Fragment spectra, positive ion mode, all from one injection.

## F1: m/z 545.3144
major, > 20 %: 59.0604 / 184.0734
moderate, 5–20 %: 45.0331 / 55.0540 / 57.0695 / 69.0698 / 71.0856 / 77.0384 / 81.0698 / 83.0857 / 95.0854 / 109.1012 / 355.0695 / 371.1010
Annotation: By mass alone: 109.1012 C8H13+, 95.0854 C7H11+, 83.0857 C6H11+, 81.0698 C6H9+, 77.0384 C6H5+, 71.0856 C5H11+, 69.0698 C5H9+, 59.0604 C2H7N2+, 57.0695 C4H9+, 55.0540 C4H7+, 45.0331 C2H5O+. Retention 1069 s.

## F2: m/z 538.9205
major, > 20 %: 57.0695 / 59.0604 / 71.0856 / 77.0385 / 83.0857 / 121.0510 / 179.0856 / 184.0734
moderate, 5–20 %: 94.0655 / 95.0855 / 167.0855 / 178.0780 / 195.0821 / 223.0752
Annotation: By mass alone: 95.0855 C7H11+, 94.0655 C6H8N+, 83.0857 C6H11+, 77.0385 C6H5+, 71.0856 C5H11+, 59.0604 C2H7N2+, 57.0695 C4H9+. Retention 1069 s.

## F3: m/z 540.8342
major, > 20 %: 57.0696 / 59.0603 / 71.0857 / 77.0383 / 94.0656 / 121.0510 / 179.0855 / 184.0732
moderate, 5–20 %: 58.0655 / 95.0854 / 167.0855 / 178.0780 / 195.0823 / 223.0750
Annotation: By mass alone: 95.0854 C7H11+, 94.0656 C6H8N+, 77.0383 C6H5+, 71.0857 C5H11+, 59.0603 C2H7N2+, 58.0655 C3H8N+, 57.0696 C4H9+. Retention 1068 s.

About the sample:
Organism listed for the study: Water
This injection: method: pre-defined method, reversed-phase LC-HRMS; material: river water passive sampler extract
